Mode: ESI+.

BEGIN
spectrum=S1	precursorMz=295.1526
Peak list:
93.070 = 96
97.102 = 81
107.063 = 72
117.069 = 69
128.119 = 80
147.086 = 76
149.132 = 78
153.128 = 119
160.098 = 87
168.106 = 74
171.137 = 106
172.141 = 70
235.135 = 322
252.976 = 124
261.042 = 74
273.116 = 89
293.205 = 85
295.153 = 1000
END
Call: Tentative composition C14H24NaO5+. A better scan would help confirm this. RT 198 s.

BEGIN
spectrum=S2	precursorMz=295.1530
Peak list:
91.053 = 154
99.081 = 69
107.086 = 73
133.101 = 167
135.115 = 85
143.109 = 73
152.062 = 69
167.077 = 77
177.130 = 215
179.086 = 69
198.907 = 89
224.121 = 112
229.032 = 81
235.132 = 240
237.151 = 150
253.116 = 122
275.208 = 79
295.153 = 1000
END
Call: Tentative composition C14H24NaO5+. A better scan would help confirm this. RT 195 s.

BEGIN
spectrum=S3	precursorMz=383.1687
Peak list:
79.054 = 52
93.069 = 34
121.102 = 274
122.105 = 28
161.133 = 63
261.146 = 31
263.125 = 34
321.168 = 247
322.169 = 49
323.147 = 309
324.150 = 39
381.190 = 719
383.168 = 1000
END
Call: C17H28NaO8+; most likely C17H28O8 as [M+Na]+. No structure assigned. Class: Carboxylic acids and derivatives. Confidence 0.98. RT 194 s.
Structure candidates for C17H28O8 [M+Na]+, most likely first: 4,6,8-triacetyloxynonan-2-yl acetate, CC(=O)OC(C)CC(CC(CC(C)OC(C)=O)OC(C)=O)OC(C)=O 25%; [5-acetyloxy-3,3-bis(2-acetyloxyethyl)pentyl] acetate, CC(=O)OCCC(CCOC(C)=O)(CCOC(C)=O)CCOC(C)=O 23%; [(2R,3R,4R,5S)-3,4,5-triacetyloxynonan-2-yl] acetate, CCCCC(OC(C)=O)C(OC(C)=O)C(OC(C)=O)C(C)OC(C)=O 8%; not listed 44%

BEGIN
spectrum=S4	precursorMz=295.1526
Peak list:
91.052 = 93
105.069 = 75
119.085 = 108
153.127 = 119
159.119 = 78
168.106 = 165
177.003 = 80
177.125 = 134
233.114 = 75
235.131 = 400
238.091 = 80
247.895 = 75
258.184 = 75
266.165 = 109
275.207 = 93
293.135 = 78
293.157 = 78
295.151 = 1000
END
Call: Tentative composition C14H24NaO5+. RT 194 s.

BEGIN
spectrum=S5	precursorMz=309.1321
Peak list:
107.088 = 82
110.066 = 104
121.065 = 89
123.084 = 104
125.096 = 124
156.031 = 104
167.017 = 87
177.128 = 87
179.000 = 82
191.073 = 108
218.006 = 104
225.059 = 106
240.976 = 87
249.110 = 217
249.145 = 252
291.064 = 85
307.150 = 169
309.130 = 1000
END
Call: Tentative composition C14H22NaO6+. A better scan would help confirm this. RT 199 s.

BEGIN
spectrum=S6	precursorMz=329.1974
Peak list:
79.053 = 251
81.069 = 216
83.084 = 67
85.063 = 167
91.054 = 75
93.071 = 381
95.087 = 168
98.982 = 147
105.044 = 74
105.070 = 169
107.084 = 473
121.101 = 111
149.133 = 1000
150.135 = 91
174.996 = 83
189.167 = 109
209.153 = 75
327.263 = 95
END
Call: C17H29O6+; most likely C17H28O6 as [M+H]+. No structure assigned. A better scan would help confirm this. Confidence 0.88. RT 214 s.

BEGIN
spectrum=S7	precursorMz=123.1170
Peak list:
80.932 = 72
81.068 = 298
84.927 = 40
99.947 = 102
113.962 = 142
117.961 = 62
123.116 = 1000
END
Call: Tentative composition C9H15+. RT 212 s.

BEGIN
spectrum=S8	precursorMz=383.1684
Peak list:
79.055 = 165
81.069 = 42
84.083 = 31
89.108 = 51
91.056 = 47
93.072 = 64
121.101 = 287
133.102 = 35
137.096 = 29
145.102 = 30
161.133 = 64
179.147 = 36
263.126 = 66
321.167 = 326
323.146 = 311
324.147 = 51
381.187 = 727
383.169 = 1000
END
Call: C17H28NaO8+; most likely C17H28O8 as [M+Na]+. No structure assigned. Class: Carboxylic acids and derivatives. Confidence 0.95. RT 193 s.
Structure candidates for C17H28O8 [M+Na]+, most likely first: 4,6,8-triacetyloxynonan-2-yl acetate, CC(=O)OC(C)CC(CC(CC(C)OC(C)=O)OC(C)=O)OC(C)=O 25%; [5-acetyloxy-3,3-bis(2-acetyloxyethyl)pentyl] acetate, CC(=O)OCCC(CCOC(C)=O)(CCOC(C)=O)CCOC(C)=O 23%; [(2R,3R,4R,5S)-3,4,5-triacetyloxynonan-2-yl] acetate, CCCCC(OC(C)=O)C(OC(C)=O)C(OC(C)=O)C(C)OC(C)=O 8%; not listed 44%

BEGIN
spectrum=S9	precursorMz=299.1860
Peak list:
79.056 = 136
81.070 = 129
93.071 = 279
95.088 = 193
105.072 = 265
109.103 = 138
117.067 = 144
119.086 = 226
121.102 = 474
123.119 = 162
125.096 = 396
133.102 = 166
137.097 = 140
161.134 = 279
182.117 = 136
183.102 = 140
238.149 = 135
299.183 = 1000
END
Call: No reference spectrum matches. Tentative formulas, best first: C16H27O5+ (55% of fragment height). The first would be C16H26O5 as [M+H]+. Small ions: 161.134 C12H17+, 133.102 C10H13+, 121.102 C9H13+, 119.086 C9H11+, 93.071 C7H9+. RT 197 s.

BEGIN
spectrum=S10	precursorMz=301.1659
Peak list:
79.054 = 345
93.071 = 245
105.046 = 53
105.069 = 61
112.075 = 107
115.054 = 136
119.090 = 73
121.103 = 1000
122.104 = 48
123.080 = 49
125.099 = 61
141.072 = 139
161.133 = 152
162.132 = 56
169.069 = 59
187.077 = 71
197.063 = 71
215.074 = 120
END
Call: Tentative composition C15H25O6+. A better scan would help confirm this. Much of the strong signal is not assigned to this ion. RT 195 s.

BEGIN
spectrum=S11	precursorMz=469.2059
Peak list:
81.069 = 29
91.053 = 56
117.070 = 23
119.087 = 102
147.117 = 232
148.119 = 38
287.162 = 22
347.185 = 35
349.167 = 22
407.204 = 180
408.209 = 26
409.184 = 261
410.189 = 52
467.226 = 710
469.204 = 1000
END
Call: C21H34NaO10+; most likely C21H34O10 as [M+Na]+. No structure assigned. This ion alone may not settle the call. Confidence 0.78. RT 202 s.

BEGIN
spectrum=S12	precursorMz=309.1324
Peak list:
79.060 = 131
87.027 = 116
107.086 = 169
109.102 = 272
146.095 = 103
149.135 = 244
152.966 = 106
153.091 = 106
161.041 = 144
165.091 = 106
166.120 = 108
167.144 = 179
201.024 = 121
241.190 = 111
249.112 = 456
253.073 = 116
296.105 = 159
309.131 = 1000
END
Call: Tentative composition C14H22NaO6+. A better scan would help confirm this. RT 199 s.

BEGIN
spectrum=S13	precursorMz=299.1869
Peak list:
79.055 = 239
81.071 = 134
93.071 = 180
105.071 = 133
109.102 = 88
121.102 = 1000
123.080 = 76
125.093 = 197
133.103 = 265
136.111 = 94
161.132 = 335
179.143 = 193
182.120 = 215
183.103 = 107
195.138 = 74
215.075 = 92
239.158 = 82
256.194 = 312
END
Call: [M+H]+ of C16H26O5; best candidate, uncertain: Artemether, COC1OC2OC3(C)CCC4C(C)CCC(C1C)C24OO3. A better scan would help confirm this. Confidence 0.53. RT 196 s.
Structure candidates for C16H26O5 [M+H]+, most likely first: Artemether, COC1OC2OC3(C)CCC4C(C)CCC(C1C)C24OO3 53%; COC1OC(OC(C)=O)C23OCCC2C(C)CCC3C1C 9%; not listed 38%

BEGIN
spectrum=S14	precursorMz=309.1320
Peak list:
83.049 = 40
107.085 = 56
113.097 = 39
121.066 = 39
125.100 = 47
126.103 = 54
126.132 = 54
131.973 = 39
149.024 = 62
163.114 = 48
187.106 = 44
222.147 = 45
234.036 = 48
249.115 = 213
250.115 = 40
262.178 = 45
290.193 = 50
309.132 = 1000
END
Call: Tentative composition C14H22NaO6+. A better scan would help confirm this. RT 194 s.

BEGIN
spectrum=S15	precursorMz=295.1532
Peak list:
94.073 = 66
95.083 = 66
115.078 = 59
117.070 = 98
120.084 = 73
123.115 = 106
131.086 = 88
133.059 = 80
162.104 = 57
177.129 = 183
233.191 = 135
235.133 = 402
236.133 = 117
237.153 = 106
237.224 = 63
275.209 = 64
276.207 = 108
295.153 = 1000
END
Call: Tentative composition C14H24NaO5+. A better scan would help confirm this. RT 193 s.

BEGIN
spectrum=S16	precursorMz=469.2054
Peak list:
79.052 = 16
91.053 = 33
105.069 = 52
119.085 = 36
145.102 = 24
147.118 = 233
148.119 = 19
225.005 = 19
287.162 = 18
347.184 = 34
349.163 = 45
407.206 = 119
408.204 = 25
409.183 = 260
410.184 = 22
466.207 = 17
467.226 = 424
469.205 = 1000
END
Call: Tentative composition C21H34NaO10+. This ion alone may not settle the call. Confidence 0.67. RT 201 s.

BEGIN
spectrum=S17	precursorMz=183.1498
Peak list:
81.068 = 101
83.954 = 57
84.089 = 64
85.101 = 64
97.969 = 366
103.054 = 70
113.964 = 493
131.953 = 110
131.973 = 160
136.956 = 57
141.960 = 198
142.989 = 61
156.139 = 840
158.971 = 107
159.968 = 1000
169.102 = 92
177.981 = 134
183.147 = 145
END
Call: C10H19N2O+; most likely C10H18N2O as [M+H]+. No structure assigned. Much of the strong signal is not assigned to this ion. RT 201 s.

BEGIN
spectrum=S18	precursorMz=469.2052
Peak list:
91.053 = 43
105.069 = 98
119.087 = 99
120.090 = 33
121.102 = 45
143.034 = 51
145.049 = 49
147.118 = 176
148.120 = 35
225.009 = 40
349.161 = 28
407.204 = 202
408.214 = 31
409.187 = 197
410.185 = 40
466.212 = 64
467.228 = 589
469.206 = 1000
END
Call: Tentative composition C21H34NaO10+. This ion alone may not settle the call. RT 200 s.

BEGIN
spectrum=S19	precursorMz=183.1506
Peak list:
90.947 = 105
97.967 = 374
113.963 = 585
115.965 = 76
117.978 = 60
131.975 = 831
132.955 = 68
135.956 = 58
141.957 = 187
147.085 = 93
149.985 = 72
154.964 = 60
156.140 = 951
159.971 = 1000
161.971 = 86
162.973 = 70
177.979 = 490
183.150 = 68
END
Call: C10H19N2O+; most likely C10H18N2O as [M+H]+. No structure assigned. Much of the strong signal is not assigned to this ion. RT 198 s.

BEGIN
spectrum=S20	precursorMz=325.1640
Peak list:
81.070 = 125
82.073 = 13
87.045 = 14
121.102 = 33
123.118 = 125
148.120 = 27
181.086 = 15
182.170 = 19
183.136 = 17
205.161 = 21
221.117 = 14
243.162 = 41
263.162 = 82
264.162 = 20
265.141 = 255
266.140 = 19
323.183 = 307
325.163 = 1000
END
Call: C15H26NaO6+; most likely C15H26O6 as [M+Na]+. No structure assigned. Confidence 0.95. RT 210 s.
Structure candidates for C15H26O6 [M+Na]+, most likely first: 2,2-bis(acetyloxymethyl)heptyl acetate, CCCCCC(COC(C)=O)(COC(C)=O)COC(C)=O 8%; (3,6-diacetyloxy-2,4-dimethylheptyl) acetate, CC(=O)OCC(C)C(OC(C)=O)C(C)CC(C)OC(C)=O 8%; not listed 84%

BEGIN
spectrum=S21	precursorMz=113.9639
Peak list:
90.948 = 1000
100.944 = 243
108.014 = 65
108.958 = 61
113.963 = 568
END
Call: Likely iron adduct ion: FeC2H4NO+. A better scan would help confirm this. Confidence 0.93. RT 210 s.

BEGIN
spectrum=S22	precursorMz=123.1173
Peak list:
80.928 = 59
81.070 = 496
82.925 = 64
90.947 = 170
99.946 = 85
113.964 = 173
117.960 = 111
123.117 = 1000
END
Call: Tentative composition C9H15+. RT 213 s.

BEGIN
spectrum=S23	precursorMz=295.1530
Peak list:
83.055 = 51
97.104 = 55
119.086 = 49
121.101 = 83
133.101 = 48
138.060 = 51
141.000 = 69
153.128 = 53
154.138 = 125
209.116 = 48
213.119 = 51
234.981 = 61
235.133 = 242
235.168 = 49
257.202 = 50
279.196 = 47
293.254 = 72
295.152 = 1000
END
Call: Tentative composition C14H24NaO5+. A better scan would help confirm this. RT 201 s.

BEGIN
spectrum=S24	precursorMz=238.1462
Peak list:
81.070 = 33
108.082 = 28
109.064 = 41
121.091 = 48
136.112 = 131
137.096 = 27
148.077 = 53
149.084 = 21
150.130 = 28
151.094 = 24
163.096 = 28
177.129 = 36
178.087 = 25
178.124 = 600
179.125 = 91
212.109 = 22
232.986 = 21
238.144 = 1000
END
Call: C13H20NO3+; most likely C13H19NO3 as [M+H]+. No structure assigned. Confidence 0.80. RT 196 s.

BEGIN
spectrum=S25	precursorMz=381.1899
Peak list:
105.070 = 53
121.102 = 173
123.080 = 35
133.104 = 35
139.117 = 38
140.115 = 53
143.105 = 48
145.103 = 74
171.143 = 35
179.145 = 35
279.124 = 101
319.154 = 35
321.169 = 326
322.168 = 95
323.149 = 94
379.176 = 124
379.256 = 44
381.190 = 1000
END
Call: Tentative composition C18H30NaO7+. A better scan would help confirm this. RT 198 s.

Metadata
Organism: Homo sapiens
Instrument: maXis
Material: feces (swab extract)
Method: RP C18 LC-MS/MS positive, maXis qTOF
Extract: 90% ethanol
Title: AMG 500 antibiotics 09222016
Keywords: Fecal, American Gut, antibiotic
